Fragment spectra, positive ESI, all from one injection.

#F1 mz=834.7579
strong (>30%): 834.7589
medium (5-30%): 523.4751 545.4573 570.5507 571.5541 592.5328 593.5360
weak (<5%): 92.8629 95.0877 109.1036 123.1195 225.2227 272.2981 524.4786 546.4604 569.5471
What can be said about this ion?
Ion formula probably C52H100NO6+. This scan alone may not settle the call. Confidence 0.77. tR 27.8 min.
Annotated peaks: 834.7589 = C52H100NO6+ (precursor); 592.5328 = C37H70NO4+; 570.5507 = C35H72NO4+; 523.4751 = C33H63O4+; 225.2227 = C15H29O+

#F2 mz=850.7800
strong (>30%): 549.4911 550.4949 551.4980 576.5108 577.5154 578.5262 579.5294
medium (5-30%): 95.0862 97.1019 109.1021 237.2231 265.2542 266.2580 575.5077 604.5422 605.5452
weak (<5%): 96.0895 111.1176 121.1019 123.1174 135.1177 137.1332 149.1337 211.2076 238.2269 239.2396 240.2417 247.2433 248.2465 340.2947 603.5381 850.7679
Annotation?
Ion formula probably C53H102NO6+. What was isolated is the M+2 isotope of that ion. tR 27.8 min.

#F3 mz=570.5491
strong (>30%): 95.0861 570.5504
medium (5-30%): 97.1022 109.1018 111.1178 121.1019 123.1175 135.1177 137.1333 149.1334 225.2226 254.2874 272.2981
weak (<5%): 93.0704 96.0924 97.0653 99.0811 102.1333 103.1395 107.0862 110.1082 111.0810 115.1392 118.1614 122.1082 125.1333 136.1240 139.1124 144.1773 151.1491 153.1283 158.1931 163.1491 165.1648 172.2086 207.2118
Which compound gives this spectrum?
Fragments with one fitting formula: 163.1491 C12H19+, 153.1283 C10H17O+, 151.1491 C11H19+, 149.1334 C11H17+, 137.1333 C10H17+, 135.1177 C10H15+, 125.1333 C9H17+, 123.1175 C9H15+, 121.1019 C9H13+, 111.1178 C8H15+, 109.1018 C8H13+, 107.0862 C8H11+, 97.1022 C7H13+, 95.0861 C7H11+, 93.0704 C7H9+. tR 27.9 min.

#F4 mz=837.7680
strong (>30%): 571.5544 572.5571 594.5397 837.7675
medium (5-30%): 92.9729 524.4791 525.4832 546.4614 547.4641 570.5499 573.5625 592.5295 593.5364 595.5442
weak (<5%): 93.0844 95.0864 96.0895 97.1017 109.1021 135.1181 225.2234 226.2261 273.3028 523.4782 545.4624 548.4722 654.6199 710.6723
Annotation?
Fragments with one fitting formula: 135.1181 C10H15+, 95.0864 C7H11+. tR 27.9 min.

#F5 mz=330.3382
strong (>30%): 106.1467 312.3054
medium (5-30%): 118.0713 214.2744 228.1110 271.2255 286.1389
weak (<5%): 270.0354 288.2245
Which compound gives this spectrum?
Ion C20H44NO2+, likely [M+NH4]+ of C20H40O2; structure open. tR 27.9 min.

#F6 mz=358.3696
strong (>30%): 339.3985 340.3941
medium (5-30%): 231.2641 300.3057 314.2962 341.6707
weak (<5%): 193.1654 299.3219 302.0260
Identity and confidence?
Ion formula probably C22H48NO2+. tR 27.9 min.

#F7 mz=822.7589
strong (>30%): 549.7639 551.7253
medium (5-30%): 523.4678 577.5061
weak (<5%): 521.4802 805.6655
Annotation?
Ion formula probably C51H100NO6+. This scan alone may not settle the call. tR 27.9 min.

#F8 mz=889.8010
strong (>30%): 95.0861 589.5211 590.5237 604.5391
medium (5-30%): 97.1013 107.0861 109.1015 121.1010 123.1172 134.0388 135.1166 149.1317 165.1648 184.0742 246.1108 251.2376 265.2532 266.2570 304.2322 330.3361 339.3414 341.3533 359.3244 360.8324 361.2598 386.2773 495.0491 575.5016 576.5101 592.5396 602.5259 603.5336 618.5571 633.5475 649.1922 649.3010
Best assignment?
Ion formula probably C55H105N2O6+. This ion alone may not settle the call. Confidence 0.79. tR 27.9 min.
Annotated peaks: 633.5475 = C40H73O5+; 603.5336 = C34H71N2O6+; 589.5211 = C38H69O4+; 575.5016 = C32H67N2O6+; 361.2598 = C19H37O6+; 341.3533 = C21H45N2O+; 265.2532 = C18H33O+; 251.2376 = C17H31O+; 184.0742 = C9H12O4+•; 165.1648 = C12H21+; 135.1166 = C10H15+; 123.1172 = C9H15+; 121.1010 = C9H13+; 109.1015 = C8H13+; 107.0861 = C8H11+; 97.1013 = C7H13+; 95.0861 = C7H11+

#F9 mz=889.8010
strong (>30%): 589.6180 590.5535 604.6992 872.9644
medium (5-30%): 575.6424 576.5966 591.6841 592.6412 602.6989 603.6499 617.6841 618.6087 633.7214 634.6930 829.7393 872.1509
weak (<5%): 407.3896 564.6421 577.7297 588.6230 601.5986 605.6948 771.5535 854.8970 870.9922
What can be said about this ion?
Ion formula probably C55H105N2O6+. This ion alone may not settle the call. Confidence 0.68. tR 28.0 min.
Annotated peaks: 592.6412 = C40H82NO+; 591.6841 = C42H87+; 590.5535 = C38H72NO3+

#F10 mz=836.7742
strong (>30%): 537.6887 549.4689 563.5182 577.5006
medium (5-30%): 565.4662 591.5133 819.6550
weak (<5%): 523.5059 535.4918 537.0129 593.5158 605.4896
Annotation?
Ion formula probably C52H102NO6+. Some main peaks are unassigned, so the spectrum may be mixed. tR 28.0 min.

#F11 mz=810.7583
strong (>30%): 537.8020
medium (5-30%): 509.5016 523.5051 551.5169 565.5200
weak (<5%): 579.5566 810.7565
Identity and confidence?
Ion formula probably C50H100NO6+. Some main peaks are unassigned, so the spectrum may be mixed. tR 28.0 min.

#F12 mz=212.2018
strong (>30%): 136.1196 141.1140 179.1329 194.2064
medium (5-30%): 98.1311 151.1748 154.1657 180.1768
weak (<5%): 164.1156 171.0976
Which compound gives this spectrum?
Ion formula probably C13H26NO+. Some main peaks are unassigned, so the spectrum may be mixed. tR 28.0 min.

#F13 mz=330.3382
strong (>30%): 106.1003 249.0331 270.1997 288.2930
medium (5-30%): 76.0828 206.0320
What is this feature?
Ion formula probably C20H44NO2+. Some main peaks are unassigned, so the spectrum may be mixed. tR 28.1 min.

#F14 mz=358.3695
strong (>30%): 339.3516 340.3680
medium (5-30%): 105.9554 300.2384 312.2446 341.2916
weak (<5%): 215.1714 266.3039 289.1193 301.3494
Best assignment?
Ion formula probably C22H48NO2+. tR 28.1 min.

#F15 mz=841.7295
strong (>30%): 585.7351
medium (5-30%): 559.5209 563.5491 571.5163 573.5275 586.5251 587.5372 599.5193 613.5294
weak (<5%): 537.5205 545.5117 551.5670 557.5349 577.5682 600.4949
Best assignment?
Composition C52H98NaO6+; not identified further. This scan alone may not settle the call. Some main peaks are unassigned, so the spectrum may be mixed. tR 28.1 min.

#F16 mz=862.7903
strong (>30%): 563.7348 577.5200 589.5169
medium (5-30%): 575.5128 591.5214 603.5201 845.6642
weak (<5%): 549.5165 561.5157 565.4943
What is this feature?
Ion formula probably C54H104NO6+. tR 28.1 min.

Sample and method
Organism or sample type: Homo sapiens
Acquired on: LTQ Orbitrap Velos
Strain: HEK293T
Material: cells
Time: 48 h
Treatment: viral protein NSP2 plasmid
Project: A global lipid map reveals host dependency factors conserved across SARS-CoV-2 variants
